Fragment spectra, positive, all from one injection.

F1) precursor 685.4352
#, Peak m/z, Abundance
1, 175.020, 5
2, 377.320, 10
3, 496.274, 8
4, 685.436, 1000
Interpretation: Likely Tris(2,4-di-tert-butylphenyl)phosphate, CC(C)(C)c1ccc(OP(=O)(Oc2ccc(C(C)(C)C)cc2C(C)(C)C)Oc2ccc(C(C)(C)C)cc2C(C)(C)C)c(C(C)(C)C)c1 (C42H63O4P, [M+Na]+). Likely class: Organic phosphoric acids and derivatives. This ion alone may not settle the call. (p = 0.75). Eluted at 610 s.

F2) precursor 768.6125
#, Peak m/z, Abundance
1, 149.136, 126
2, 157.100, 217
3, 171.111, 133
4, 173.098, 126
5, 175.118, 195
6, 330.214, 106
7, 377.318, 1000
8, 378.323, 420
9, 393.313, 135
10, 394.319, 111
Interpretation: Best ion formula, uncertain: C48H82NO6+. This scan alone may not settle the call. Eluted at 611 s.

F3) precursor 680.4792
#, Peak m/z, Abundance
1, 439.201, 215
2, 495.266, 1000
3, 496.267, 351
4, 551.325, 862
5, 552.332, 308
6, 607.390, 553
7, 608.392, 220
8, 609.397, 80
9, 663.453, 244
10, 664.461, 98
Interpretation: Best ion formula, uncertain: C42H67NO4P+. Likely class: Organic phosphoric acids and derivatives. (p = 0.86). Eluted at 612 s.
Fragment ions: m/z 663.453 C42H64O4P+ (loss of NH3); m/z 607.390 C38H56O4P+ (loss of C4H11N); m/z 495.266 C30H40O4P+ (loss of C12H27N)

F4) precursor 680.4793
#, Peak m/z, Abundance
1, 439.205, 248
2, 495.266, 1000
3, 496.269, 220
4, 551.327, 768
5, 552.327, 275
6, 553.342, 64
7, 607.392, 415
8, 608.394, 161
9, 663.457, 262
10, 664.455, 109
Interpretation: Best ion formula, uncertain: C42H67NO4P+. Likely class: Organic phosphoric acids and derivatives. (p = 0.86). Eluted at 615 s.
Fragment ions: m/z 663.457 C42H64O4P+ (loss of NH3); m/z 607.392 C38H56O4P+ (loss of C4H11N); m/z 495.266 C30H40O4P+ (loss of C12H27N); m/z 439.205 C26H32O4P+

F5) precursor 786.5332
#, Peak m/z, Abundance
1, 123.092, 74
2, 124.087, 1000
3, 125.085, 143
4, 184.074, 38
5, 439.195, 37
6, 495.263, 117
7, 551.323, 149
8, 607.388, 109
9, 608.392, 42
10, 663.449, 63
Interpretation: By mass alone: 124.087 C6H10N3+, 123.092 C7H11N2+. No formula scored well. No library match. Eluted at 616 s.

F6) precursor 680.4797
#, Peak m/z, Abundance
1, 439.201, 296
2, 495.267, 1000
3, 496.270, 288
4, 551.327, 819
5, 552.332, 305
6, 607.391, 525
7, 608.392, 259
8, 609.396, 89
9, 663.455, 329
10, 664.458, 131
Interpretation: Best ion formula, uncertain: C42H67NO4P+. Likely class: Organic phosphoric acids and derivatives. (p = 0.86). Eluted at 616 s.
Fragment ions: m/z 663.455 C42H64O4P+ (loss of NH3); m/z 607.391 C38H56O4P+ (loss of C4H11N); m/z 495.267 C30H40O4P+ (loss of C12H27N)

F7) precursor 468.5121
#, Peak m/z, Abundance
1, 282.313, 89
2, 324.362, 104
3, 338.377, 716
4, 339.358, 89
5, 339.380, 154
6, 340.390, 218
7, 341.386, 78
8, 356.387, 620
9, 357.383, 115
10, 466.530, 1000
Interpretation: Best ion formula, uncertain: C31H66NO+. Eluted at 619 s.

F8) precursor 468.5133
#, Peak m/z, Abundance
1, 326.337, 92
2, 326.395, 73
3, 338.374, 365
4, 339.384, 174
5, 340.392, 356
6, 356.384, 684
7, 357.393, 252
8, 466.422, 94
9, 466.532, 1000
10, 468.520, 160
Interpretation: The ion is C31H66NO+. This scan alone may not settle the call. Much of the strong signal is not assigned to this ion. Eluted at 621 s.

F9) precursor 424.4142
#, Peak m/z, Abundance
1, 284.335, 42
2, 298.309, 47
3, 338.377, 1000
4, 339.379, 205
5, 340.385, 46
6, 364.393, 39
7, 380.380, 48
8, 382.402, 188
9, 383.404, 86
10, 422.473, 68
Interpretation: Best ion formula, uncertain: C27H54NO2+. This scan alone may not settle the call. (p = 0.70). Eluted at 621 s.
Fragment ions: m/z 338.377 C23H48N+ (loss of C4H6O2)

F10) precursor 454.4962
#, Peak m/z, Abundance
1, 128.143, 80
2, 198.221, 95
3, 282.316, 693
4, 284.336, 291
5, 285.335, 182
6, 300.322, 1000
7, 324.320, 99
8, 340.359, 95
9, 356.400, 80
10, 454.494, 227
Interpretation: Best ion formula, uncertain: C30H64NO+. This scan alone may not settle the call. Much of the strong signal is not assigned to this ion. Eluted at 625 s.

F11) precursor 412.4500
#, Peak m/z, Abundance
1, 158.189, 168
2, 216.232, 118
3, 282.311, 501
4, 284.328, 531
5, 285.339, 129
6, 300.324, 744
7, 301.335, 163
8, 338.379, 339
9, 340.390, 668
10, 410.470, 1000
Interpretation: Best ion formula, uncertain: C27H58NO+. This scan alone may not settle the call. Eluted at 626 s.

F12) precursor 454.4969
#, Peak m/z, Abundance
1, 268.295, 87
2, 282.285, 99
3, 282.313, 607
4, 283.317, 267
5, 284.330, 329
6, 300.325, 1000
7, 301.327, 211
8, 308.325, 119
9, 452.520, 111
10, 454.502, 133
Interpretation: Best ion formula, uncertain: C30H64NO+. This scan alone may not settle the call. Eluted at 626 s.

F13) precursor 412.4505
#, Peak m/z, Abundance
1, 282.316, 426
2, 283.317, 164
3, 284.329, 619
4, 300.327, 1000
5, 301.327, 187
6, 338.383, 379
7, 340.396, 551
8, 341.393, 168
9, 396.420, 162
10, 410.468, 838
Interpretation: Best ion formula, uncertain: C27H58NO+. This scan alone may not settle the call. Eluted at 627 s.

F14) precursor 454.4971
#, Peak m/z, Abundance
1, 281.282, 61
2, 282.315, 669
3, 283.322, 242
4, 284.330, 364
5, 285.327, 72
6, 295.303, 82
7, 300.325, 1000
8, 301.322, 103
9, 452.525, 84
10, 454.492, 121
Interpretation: Best ion formula, uncertain: C30H64NO+. This scan alone may not settle the call. Eluted at 627 s.

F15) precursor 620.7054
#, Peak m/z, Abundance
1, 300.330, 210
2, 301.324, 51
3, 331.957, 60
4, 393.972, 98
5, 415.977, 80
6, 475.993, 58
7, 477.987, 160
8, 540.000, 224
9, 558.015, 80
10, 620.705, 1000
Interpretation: Likely inorganic or metal-containing ion. This scan alone may not settle the call. (p = 0.78). Eluted at 629 s.

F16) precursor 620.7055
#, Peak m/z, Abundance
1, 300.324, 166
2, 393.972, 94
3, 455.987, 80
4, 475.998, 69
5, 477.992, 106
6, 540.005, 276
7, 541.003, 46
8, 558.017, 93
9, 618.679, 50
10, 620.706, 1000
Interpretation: Likely inorganic or metal-containing ion. (p = 0.80). Eluted at 630 s.

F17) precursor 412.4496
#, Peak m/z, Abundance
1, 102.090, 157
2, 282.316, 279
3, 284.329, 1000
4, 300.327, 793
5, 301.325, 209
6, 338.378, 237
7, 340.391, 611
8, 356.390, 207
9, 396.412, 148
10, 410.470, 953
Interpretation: Best ion formula, uncertain: C27H58NO+. This scan alone may not settle the call. Eluted at 631 s.

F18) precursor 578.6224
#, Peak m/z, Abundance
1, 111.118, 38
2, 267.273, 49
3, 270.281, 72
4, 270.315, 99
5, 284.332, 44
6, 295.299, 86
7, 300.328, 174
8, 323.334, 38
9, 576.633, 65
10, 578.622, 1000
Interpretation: Best ion formula, uncertain: C39H80NO+. Eluted at 631 s.

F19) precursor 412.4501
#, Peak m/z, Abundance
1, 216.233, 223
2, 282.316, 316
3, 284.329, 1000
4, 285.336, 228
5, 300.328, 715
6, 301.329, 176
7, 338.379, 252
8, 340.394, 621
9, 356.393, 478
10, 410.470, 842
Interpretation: The ion is C27H58NO+. This scan alone may not settle the call. Eluted at 632 s.

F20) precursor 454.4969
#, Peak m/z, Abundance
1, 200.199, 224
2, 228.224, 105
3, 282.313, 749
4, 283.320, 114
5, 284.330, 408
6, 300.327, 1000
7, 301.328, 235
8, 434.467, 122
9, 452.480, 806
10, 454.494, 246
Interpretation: Best ion formula, uncertain: C30H64NO+. This scan alone may not settle the call. Eluted at 635 s.

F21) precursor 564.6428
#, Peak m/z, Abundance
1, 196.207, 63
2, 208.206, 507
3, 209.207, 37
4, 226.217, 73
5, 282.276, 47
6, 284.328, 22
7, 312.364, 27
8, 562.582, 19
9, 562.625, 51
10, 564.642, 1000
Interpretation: Ranked ion formulas (unconfirmed): C39H82N+, score 0.23. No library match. Eluted at 635 s.

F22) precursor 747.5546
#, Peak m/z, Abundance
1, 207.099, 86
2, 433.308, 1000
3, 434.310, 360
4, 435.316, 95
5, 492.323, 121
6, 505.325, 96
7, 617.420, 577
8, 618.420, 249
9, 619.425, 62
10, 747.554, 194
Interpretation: Ranked ion formulas (unconfirmed): C40H81N2O6P2+, score 0.21. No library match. Eluted at 636 s.

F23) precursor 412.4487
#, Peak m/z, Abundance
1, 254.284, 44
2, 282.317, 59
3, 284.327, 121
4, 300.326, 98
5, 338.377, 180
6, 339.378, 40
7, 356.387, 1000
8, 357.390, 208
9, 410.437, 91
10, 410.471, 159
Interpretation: Best ion formula, uncertain: C27H58NO+. This scan alone may not settle the call. Eluted at 639 s.

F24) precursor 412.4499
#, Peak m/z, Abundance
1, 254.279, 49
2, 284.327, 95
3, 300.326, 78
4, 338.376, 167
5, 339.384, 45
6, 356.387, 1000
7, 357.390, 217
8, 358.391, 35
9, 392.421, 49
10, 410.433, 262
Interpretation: Best ion formula, uncertain: C27H58NO+. This scan alone may not settle the call. Eluted at 640 s.

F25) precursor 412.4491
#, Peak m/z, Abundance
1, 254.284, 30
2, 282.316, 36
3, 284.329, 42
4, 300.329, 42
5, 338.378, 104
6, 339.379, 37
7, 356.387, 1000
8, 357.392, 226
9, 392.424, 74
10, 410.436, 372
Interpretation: Best ion formula, uncertain: C27H58NO+. This scan alone may not settle the call. Eluted at 642 s.

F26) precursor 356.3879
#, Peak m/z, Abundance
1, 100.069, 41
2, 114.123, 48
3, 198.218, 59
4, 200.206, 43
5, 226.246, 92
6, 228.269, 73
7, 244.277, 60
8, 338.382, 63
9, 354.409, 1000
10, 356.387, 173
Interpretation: Best ion formula, uncertain: C23H50NO+. Possibly formed in the source. Much of the strong signal is not assigned to this ion. Eluted at 643 s.

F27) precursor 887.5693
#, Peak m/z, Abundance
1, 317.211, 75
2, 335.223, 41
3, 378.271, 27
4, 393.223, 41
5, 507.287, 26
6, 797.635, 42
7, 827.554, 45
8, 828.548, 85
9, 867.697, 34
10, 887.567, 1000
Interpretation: Best ion formula, uncertain: C55H75N4O6+. This scan alone may not settle the call. (p = 0.74). Eluted at 648 s.
Fragment ions: m/z 887.567 C55H75N4O6+ (precursor); m/z 828.548 C54H72N2O5+•; m/z 827.554 C53H71N4O4+ (loss of C2H4O2); m/z 507.287 C30H39N2O5+; m/z 393.223 C29H29O+

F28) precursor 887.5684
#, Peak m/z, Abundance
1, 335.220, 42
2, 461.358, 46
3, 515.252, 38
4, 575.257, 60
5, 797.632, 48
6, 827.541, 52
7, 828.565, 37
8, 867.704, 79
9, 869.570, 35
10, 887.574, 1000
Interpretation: Best ion formula, uncertain: C55H75N4O6+. This scan alone may not settle the call. Eluted at 649 s.

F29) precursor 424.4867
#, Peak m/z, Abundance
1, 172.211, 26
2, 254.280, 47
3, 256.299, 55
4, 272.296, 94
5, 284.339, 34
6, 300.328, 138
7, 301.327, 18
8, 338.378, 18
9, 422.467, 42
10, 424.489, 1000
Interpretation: Best ion formula, uncertain: C29H62N+. This scan alone may not settle the call. Eluted at 651 s.

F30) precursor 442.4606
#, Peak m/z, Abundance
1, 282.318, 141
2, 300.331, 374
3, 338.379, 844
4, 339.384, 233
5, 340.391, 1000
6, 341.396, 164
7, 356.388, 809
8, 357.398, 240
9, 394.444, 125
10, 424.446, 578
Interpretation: Best ion formula, uncertain: C28H60NO2+. This scan alone may not settle the call. Eluted at 652 s.

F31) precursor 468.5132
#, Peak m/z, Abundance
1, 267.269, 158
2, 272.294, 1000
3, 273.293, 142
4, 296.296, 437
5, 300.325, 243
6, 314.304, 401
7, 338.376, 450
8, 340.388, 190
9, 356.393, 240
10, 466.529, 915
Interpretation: Best ion formula, uncertain: C31H66NO+. This scan alone may not settle the call. Much of the strong signal is not assigned to this ion. Eluted at 652 s.

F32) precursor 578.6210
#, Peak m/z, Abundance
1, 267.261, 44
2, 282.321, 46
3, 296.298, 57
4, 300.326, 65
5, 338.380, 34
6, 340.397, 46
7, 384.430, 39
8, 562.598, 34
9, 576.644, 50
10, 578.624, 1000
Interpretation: Best ion formula, uncertain: C39H80NO+. This scan alone may not settle the call. Eluted at 653 s.

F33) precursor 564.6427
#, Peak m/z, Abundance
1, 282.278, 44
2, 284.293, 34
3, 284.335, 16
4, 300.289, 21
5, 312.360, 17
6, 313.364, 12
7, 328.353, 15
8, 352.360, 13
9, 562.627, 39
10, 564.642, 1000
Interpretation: Best ion formula, uncertain: C39H82N+. This scan alone may not settle the call. Eluted at 654 s.

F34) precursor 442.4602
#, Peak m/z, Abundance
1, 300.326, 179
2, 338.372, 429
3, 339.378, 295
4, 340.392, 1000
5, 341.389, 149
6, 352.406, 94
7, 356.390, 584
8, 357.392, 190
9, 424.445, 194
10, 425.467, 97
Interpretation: Best ion formula, uncertain: C28H60NO2+. This scan alone may not settle the call. Eluted at 654 s.

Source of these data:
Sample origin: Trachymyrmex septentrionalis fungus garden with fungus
MS platform: maXis
Study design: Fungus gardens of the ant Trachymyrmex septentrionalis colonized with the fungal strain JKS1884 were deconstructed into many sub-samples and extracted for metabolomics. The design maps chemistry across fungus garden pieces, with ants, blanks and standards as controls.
Sample: method: C18 reverse phase, ESI positive, maXis Q-TOF; extract: dichloromethane-methanol 2:1; material: fungus garden; strain: JKS1884
Study: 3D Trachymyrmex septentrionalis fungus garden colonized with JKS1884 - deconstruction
